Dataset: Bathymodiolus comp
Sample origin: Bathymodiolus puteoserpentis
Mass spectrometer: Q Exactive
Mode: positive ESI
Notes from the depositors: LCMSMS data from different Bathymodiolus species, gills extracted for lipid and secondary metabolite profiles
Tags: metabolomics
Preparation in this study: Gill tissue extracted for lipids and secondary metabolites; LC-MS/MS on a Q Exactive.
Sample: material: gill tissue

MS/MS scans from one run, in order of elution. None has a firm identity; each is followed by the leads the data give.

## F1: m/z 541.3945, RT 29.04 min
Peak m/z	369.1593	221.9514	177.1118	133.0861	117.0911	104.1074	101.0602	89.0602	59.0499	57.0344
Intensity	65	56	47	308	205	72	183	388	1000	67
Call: [M+H]+ of C27H56O10; probably PPG (9), CC(O)COC(C)COC(C)COC(C)COC(C)COC(C)COC(C)COC(C)COC(C)CO or a near isomer. Class: Organooxygen compounds. Confidence 0.77.
Assigned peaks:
57.0344: C3H5O+
59.0499: C3H7O+
89.0602: C4H9O2+
101.0602: C5H9O2+
117.0911: C6H13O2+
133.0861: C6H13O3+
177.1118: C8H17O4+
Possible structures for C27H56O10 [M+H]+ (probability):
PPG (9), CC(O)COC(C)COC(C)COC(C)COC(C)COC(C)COC(C)COC(C)COC(C)CO: 0.49
none of these: 0.51

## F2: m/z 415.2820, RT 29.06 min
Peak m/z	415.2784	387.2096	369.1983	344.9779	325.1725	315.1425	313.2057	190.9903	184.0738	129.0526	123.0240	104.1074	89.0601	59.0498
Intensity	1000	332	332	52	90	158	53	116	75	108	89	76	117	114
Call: By mass alone: 104.1074 C5H14NO+, 89.0601 C4H9O2+, 59.0498 C3H7O+. No formula scored well. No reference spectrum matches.

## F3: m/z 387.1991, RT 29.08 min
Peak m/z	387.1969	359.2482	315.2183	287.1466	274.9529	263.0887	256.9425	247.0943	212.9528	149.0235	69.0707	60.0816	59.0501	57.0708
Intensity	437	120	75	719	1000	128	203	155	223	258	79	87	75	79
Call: By mass alone: 69.0707 C5H9+, 60.0816 C3H10N+. No formula scored well. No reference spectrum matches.

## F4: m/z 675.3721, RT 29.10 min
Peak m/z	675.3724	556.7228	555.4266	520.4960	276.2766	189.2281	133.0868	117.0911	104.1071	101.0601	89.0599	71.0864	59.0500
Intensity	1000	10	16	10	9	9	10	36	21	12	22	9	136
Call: By mass alone: 133.0868 C6H13O3+, 117.0911 C6H13O2+, 104.1071 C5H14NO+, 101.0601 C5H9O2+, 89.0599 C4H9O2+, 71.0864 C5H11+, 59.0500 C3H7O+. No formula scored well. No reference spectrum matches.

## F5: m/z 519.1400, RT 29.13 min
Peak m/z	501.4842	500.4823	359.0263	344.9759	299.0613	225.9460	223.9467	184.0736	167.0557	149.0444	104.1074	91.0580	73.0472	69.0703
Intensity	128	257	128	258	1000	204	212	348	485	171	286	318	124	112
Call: Reads as siloxane background ion. Confidence 0.95.

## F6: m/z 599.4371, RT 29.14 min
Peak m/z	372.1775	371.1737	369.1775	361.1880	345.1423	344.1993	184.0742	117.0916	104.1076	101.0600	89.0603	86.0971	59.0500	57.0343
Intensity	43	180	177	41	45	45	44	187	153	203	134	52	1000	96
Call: [M+H]+ of C30H62O11; a weak lead is CC(O)COC(C)COC(C)COC(C)COC(C)COCC(C)OCC(C)OCC(C)OCC(C)OCC(C)O or something close to it. Class: Organooxygen compounds. A better scan would help confirm this. Confidence 0.51.
Assigned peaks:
57.0343: C3H5O+
59.0500: C3H7O+
89.0603: C4H9O2+
101.0600: C5H9O2+
117.0916: C6H13O2+
Possible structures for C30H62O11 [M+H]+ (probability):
PPG (10), CC(O)COC(C)COC(C)COC(C)COC(C)COC(C)COC(C)COC(C)COC(C)COC(C)CO: 0.30
CC(O)COC(C)COC(C)COC(C)COC(C)COCC(C)OCC(C)OCC(C)OCC(C)OCC(C)O: 0.08
none of these: 0.62

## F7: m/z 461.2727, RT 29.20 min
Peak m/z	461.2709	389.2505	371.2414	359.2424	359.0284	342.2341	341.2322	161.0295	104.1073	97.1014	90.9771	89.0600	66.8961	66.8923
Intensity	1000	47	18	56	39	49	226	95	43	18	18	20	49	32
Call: Ion formula probably C21H42NaO9+. This spectrum alone may not be enough to confirm it.

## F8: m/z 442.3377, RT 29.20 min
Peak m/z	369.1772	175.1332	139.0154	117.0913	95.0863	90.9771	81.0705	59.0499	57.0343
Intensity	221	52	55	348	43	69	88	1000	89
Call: [M+NH4]+ of C21H44O8; probably PPG (7), CC(O)COC(C)COC(C)COC(C)COC(C)COC(C)COC(C)CO or a near isomer. Class: Organooxygen compounds. Confidence 0.89.
Assigned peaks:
57.0343: C3H5O+
59.0499: C3H7O+
81.0705: C6H9+
95.0863: C7H11+
117.0913: C6H13O2+
175.1332: C9H19O3+
Possible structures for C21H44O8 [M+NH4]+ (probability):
PPG (7), CC(O)COC(C)COC(C)COC(C)COC(C)COC(C)COC(C)CO: 0.33
CC(O)COCC(C)OCC(C)OCC(C)OCC(C)OCC(C)OCC(C)O: 0.06
none of these: 0.61

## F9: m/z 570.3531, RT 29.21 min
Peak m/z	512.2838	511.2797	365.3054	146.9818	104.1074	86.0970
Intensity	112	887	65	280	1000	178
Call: Tentatively the lipid LPC 20:2 (C28H54NO7P, [M+Na]+). Confidence 0.54.
Assigned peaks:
86.0970: C5H12N+
104.1074: C5H14NO+
146.9818: C2H5NaO4P+
365.3054: C23H41O3+
511.2797: C25H45NaO7P+ loss of C3H9N

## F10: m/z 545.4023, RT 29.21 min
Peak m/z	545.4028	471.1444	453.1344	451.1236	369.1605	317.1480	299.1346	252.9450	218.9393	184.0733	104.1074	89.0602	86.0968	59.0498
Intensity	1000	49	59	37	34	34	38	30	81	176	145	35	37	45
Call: By mass alone: 104.1074 C5H14NO+, 89.0602 C4H9O2+, 86.0968 C5H12N+, 59.0498 C3H7O+. No formula scored well. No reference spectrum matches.

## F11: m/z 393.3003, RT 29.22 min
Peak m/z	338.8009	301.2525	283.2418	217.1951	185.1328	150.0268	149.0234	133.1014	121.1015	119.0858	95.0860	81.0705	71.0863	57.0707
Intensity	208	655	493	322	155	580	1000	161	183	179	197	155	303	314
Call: C24H41O4+; most likely C24H40O4 as [M+H]+. No structure assigned. Confidence 0.81.
Assigned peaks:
57.0707: C4H9+
71.0863: C5H11+
81.0705: C6H9+
95.0860: C7H11+
119.0858: C9H11+
121.1015: C9H13+
133.1014: C10H13+
149.0234: C8H5O3+
185.1328: C14H17+
217.1951: C16H25+
301.2525: C21H33O+ loss of C3H8O3

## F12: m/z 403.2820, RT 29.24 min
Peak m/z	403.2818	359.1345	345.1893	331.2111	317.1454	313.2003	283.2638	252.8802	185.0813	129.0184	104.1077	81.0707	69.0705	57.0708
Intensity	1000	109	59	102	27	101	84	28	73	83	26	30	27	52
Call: Composition C23H40NaO4+; not identified further. Another ion of the same compound would help confirm this.

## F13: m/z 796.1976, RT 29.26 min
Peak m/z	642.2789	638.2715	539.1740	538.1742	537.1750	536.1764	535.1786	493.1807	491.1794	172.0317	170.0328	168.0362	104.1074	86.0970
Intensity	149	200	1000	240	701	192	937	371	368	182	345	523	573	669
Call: By mass alone: 104.1074 C5H14NO+, 86.0970 C5H12N+. No formula scored well. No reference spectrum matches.

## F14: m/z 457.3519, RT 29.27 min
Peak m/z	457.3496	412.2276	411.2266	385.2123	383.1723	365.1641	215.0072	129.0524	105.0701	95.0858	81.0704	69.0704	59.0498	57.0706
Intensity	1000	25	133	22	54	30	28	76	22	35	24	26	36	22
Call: By mass alone: 105.0701 C8H9+, 95.0858 C7H11+, 81.0704 C6H9+, 69.0704 C5H9+, 59.0498 C3H7O+, 57.0706 C4H9+. No formula scored well. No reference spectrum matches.

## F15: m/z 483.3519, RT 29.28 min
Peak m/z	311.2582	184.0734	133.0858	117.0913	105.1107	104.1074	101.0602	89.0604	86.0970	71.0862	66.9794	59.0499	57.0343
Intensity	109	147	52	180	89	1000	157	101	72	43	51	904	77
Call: Composition C24H51O9+; not identified further. Class: Organooxygen compounds. Confidence 0.91.
Assigned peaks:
57.0343: C3H5O+
59.0499: C3H7O+
71.0862: C5H11+
89.0604: C4H9O2+
101.0602: C5H9O2+
117.0913: C6H13O2+
133.0858: C6H13O3+
184.0734: C9H12O4+•

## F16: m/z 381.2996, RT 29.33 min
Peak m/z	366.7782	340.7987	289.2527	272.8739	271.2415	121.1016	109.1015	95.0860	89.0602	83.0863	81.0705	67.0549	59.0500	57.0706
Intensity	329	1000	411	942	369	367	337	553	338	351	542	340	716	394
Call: Composition C23H41O4+; not identified further. Confidence 0.91.
Assigned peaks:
57.0706: C4H9+
59.0500: C3H7O+
67.0549: C5H7+
81.0705: C6H9+
83.0863: C6H11+
95.0860: C7H11+
109.1015: C8H13+
121.1016: C9H13+
289.2527: C20H33O+ loss of C3H8O3

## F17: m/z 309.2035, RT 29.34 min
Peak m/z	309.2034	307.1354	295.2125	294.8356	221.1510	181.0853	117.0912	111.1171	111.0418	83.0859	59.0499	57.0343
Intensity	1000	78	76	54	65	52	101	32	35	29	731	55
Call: [M+Na]+ of C16H30O4; best candidate, uncertain: 2,2,4-Trimethyl-1,3-pentadienol diisobutyrate, CC(C)C(=O)OCC(C)(C)C(OC(=O)C(C)C)C(C)C. Confidence 0.51.
Assigned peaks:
57.0343: C3H5O+
59.0499: C3H7O+
83.0859: C6H11+
111.0418: C4H8NaO2+
111.1171: C8H15+
117.0912: C6H13O2+
221.1510: C12H22NaO2+ loss of C4H8O2
309.2034: C16H30NaO4+ precursor
Possible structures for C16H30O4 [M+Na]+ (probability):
2,2,4-Trimethyl-1,3-pentadienol diisobutyrate, CC(C)C(=O)OCC(C)(C)C(OC(=O)C(C)C)C(C)C: 0.51
none of these: 0.49

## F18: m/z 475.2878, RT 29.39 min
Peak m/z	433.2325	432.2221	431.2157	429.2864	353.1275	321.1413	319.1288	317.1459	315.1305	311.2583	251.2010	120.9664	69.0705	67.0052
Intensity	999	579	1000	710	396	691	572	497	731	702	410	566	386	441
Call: By mass alone: 69.0705 C5H9+. No formula scored well. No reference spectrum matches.

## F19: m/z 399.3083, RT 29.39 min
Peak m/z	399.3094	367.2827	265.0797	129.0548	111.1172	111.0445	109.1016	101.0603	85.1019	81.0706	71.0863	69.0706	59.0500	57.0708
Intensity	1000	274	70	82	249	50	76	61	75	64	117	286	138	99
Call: Losses from the precursor: CH4O to 367.2827. By mass alone: 129.0548 C6H9O3+, 111.1172 C8H15+, 111.0445 C6H7O2+, 109.1016 C8H13+, 101.0603 C5H9O2+, 85.1019 C6H13+, 81.0706 C6H9+, 71.0863 C5H11+, 69.0706 C5H9+, 59.0500 C3H7O+. Ranked ion formulas (unconfirmed): C21H44NaO5+ 0.11. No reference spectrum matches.

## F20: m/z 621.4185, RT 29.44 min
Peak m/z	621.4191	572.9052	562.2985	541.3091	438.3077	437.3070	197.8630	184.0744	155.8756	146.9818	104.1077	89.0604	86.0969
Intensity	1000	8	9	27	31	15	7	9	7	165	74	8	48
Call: By mass alone: 104.1077 C5H14NO+, 86.0969 C5H12N+. No formula scored well. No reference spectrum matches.

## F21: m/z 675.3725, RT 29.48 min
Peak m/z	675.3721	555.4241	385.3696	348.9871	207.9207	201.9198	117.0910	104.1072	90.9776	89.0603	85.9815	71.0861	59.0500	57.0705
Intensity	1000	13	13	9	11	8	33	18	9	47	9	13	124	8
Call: By mass alone: 117.0910 C6H13O2+, 104.1072 C5H14NO+, 89.0603 C4H9O2+, 71.0861 C5H11+, 59.0500 C3H7O+, 57.0705 C4H9+. No formula scored well. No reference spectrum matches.

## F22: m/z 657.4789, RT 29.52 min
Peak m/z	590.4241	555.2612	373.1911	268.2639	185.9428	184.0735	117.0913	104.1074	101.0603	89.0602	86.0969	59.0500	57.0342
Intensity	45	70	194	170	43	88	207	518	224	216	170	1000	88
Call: By mass alone: 117.0913 C6H13O2+, 104.1074 C5H14NO+, 101.0603 C5H9O2+, 89.0602 C4H9O2+, 86.0969 C5H12N+, 57.0342 C3H5O+. No formula scored well. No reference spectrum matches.

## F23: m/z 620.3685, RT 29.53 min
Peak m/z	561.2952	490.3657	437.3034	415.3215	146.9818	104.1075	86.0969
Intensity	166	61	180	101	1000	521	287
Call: Tentatively the lipid LPC 24:5 (C32H56NO7P, [M+Na]+). Confidence 0.69.
Assigned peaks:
86.0969: C5H12N+
104.1075: C5H14NO+
146.9818: C2H5NaO4P+
415.3215: C27H43O3+
561.2952: C29H47NaO7P+ loss of C3H9N

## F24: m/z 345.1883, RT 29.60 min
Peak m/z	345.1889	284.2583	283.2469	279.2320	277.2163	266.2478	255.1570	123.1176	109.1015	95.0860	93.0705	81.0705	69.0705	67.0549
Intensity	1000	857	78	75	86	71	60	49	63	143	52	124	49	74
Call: Ion formula probably C15H30NaO7+. This spectrum alone may not be enough to confirm it.

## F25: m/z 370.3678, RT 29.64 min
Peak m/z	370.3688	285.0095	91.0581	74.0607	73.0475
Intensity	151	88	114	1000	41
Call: C23H48NO2+; most likely C23H47NO2 as [M+H]+. No structure assigned. Confidence 0.80.
Assigned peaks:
74.0607: C3H8NO+
370.3688: C23H48NO2+ precursor
Possible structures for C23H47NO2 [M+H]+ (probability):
1-hydroxy-2,2,6,6-tetramethyl-4-tetradecoxypiperidine, CCCCCCCCCCCCCCOC1CC(C)(C)N(O)C(C)(C)C1: 0.12
none of these: 0.88

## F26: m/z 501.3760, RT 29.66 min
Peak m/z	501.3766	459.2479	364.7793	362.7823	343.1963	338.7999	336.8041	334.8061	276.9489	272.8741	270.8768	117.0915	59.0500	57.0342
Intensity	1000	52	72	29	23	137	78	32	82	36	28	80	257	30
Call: Ion formula probably C26H54NaO7+. Another ion of the same compound would help confirm this.

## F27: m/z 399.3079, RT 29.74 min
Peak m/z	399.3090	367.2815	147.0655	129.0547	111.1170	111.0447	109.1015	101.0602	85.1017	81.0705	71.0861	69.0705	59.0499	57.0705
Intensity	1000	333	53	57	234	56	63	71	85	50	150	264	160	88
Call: By mass alone: 129.0547 C6H9O3+, 111.1170 C8H15+, 111.0447 C6H7O2+, 109.1015 C8H13+, 101.0602 C5H9O2+, 85.1017 C6H13+, 81.0705 C6H9+, 71.0861 C5H11+, 69.0705 C5H9+, 59.0499 C3H7O+, 57.0705 C4H9+. No formula scored well. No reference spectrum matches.

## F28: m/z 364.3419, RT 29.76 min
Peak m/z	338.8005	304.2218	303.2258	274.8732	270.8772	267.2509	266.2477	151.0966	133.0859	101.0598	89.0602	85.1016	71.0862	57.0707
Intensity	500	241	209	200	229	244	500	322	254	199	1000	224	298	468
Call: [M+NH4]+ of C20H42O4; a weak lead is 2-[2-(2-tetradecoxyethoxy)ethoxy]ethanol, CCCCCCCCCCCCCCOCCOCCOCCO or something close to it. Class: Organooxygen compounds. A better scan would help confirm this. Confidence 0.57.
Assigned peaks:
57.0707: C4H9+
71.0862: C5H11+
85.1016: C6H13+
101.0598: C5H9O2+
151.0966: C6H15O4+
Possible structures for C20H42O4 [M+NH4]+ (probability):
2-[2-(2-tetradecoxyethoxy)ethoxy]ethanol, CCCCCCCCCCCCCCOCCOCCOCCO: 0.57
none of these: 0.43

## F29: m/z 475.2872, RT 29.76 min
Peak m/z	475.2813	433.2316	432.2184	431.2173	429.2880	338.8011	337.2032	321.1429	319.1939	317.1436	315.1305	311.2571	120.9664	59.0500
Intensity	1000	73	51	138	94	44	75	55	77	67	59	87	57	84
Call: By mass alone: 59.0500 C3H7O+. No formula scored well. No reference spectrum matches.
